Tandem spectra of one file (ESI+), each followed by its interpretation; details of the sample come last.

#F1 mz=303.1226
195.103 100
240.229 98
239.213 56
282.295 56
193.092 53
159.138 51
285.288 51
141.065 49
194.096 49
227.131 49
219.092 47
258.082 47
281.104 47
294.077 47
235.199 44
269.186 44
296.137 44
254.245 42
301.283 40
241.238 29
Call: Ion formula probably C15H20NaO5+. This ion alone may not settle the call. It comes off at 5.1 min.

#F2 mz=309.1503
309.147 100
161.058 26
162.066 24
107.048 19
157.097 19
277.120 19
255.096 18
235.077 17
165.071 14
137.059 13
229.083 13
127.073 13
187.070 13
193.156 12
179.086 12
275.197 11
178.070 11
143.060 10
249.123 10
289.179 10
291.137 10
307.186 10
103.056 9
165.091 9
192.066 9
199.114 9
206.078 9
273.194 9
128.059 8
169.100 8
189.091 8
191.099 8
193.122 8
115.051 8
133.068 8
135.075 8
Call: Ion formula probably C20H21O3+. It comes off at 4.8 min.

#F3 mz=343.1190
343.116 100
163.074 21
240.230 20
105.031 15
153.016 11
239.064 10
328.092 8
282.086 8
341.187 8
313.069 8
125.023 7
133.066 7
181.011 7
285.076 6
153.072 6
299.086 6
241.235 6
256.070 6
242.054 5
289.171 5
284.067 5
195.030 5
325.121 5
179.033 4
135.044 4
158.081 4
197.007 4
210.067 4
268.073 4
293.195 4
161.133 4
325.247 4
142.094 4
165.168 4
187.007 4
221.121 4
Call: Ion formula probably C19H19O6+. It comes off at 4.7 min.

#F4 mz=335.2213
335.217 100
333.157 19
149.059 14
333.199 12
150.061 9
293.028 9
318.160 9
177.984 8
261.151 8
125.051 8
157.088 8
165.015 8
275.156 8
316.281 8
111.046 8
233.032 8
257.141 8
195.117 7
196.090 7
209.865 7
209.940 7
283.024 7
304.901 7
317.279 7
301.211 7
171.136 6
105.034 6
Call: Ion formula probably C20H31O4+. This scan alone may not settle the call. It comes off at 4.8 min.

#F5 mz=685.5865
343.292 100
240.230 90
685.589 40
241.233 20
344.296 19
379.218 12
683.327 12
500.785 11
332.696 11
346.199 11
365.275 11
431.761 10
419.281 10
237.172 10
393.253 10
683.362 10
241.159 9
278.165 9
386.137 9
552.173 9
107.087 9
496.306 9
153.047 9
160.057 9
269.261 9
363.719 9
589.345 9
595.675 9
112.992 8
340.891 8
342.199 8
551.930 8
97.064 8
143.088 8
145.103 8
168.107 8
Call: Ion formula probably C38H77N4O6+. This ion alone may not settle the call. It comes off at 4.6 min.
Peaks: 419.281: C19H39N4O6+; 343.292: C19H39N2O3+; 342.199: C16H28N3O5+; 278.165: C18H20N3+; 241.159: C17H21O+; 240.230: C15H30NO+; 237.172: C12H21N4O+; 107.087: C8H11+; 97.064: C6H9O+

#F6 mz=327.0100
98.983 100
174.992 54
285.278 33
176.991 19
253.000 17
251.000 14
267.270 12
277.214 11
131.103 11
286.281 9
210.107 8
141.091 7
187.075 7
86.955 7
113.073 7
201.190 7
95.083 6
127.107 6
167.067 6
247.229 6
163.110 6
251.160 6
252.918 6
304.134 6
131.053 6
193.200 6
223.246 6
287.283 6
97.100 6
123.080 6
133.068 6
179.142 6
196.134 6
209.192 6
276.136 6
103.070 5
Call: Ion formula probably C9H19Cl3O4P+. It comes off at 4.9 min.

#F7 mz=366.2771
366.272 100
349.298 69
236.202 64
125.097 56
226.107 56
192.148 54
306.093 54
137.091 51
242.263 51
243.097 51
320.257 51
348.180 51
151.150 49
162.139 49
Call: Ion formula C20H36N3O3+; adduct and structure open. This scan alone may not settle the call. It comes off at 4.9 min.

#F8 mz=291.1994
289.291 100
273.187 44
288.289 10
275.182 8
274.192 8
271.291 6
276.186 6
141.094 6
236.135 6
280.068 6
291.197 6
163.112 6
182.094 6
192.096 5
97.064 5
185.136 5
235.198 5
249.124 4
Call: Ion formula probably C15H31O3S+. This scan alone may not settle the call. Much of the strong signal is not assigned to this ion. It comes off at 4.7 min.

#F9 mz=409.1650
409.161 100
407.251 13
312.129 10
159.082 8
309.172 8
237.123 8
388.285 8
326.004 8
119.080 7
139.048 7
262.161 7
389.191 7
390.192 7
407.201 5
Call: Ion formula probably C22H26NaO6+. This ion alone may not settle the call. It comes off at 4.7 min.

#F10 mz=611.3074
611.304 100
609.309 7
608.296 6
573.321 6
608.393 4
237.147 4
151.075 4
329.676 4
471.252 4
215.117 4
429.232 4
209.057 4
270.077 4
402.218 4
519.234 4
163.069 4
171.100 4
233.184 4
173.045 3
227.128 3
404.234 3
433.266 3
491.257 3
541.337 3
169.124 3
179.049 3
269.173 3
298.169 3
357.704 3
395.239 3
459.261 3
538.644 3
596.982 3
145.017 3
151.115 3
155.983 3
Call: Ion formula probably C29H48NaO12+. Class: Glycerolipids. This ion alone may not settle the call. It comes off at 5.0 min.
Peaks: 611.304: C29H48NaO12+ precursor; 519.234: C22H40NaO12+ (loss of C7H8); 459.261: C23H39O9+ (loss of C6H9NaO3); 429.232: C18H37O11+ (loss of C11H11NaO); 233.184: C14H26NaO+; 227.128: C12H19O4+; 179.049: C13H7O+; 173.045: C7H9O5+; 151.075: C9H11O2+

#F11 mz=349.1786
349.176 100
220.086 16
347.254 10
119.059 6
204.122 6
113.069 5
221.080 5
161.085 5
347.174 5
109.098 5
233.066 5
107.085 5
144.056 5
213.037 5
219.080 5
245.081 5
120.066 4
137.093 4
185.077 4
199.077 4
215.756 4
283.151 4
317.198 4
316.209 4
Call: Tentatively c1ccc(Nc2nc(Nc3ccccc3)nc(N3CCOCC3)n2)cc1 (C19H20N6O, [M+H]+). It comes off at 5.1 min.
Peaks: 283.151: C16H19N4O+ (loss of C3H2N2); 245.081: C15H9N4+ (loss of C4H12N2O); 221.080: C13H9N4+ (loss of C6H12N2O); 220.086: C14H10N3+ (loss of C5H11N3O); 204.122: C10H14N5+ (loss of C9H7NO); 119.059: C7H7N2+; 107.085: C8H11+
Chance of each structure for C19H20N6O [M+H]+: c1ccc(Nc2nc(Nc3ccccc3)nc(N3CCOCC3)n2)cc1: 0.56; something else: 0.44

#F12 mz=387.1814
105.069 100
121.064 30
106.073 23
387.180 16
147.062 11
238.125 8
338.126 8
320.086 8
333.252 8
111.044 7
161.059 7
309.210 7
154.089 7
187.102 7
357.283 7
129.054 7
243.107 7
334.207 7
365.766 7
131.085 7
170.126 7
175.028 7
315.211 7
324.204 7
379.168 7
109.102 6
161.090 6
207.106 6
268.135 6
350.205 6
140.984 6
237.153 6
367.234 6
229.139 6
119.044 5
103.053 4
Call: Ion C22H27O6+, likely [M+H]+ of C22H26O6; structure open. It comes off at 4.7 min.
Peaks: 387.180: C22H27O6+ precursor; 161.059: C10H9O2+; 131.085: C10H11+; 129.054: C6H9O3+; 121.064: C8H9O+; 111.044: C6H7O2+; 109.102: C8H13+; 105.069: C8H9+; 103.053: C8H7+
Chance of each structure for C22H26O6 [M+H]+: Cc1ccc(C2OC3COC(c4ccc(C)cc4)OC3C(C(O)CO)O2)cc1: 0.39; Cc1ccccc1C1OC2COC(c3ccccc3C)OC2C(C(O)CO)O1: 0.05; Cc1cccc(C2OC3COC(c4cccc(C)c4)OC3C(C(O)CO)O2)c1: 0.04; Cc1ccc(C2OC3COC(c4ccccc4C)OC3C(C(O)CO)O2)cc1: 0.03; something else: 0.49

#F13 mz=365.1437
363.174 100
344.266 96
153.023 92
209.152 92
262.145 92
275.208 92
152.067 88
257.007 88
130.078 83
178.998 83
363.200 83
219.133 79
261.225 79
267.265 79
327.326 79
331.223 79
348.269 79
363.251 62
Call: Ion formula probably C19H22N2NaO4+. This ion alone may not settle the call. It comes off at 4.7 min.

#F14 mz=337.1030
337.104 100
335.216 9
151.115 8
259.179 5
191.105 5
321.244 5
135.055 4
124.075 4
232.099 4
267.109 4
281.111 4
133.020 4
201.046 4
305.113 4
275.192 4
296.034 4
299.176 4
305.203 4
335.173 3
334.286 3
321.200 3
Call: Ion formula C18H18NaO5+; adduct and structure open. This ion alone may not settle the call. It comes off at 4.9 min.

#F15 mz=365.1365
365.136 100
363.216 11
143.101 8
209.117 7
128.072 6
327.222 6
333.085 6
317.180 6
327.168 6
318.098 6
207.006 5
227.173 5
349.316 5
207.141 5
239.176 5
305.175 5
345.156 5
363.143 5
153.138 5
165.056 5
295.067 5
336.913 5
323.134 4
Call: Ion formula probably C20H22NaO5+. This ion alone may not settle the call. It comes off at 4.7 min.

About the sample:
Source: Homo sapiens
Mass spectrometer: maXis
Study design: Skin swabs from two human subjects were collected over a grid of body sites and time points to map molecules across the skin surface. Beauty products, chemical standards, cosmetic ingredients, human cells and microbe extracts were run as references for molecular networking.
Material: skin swab
Study: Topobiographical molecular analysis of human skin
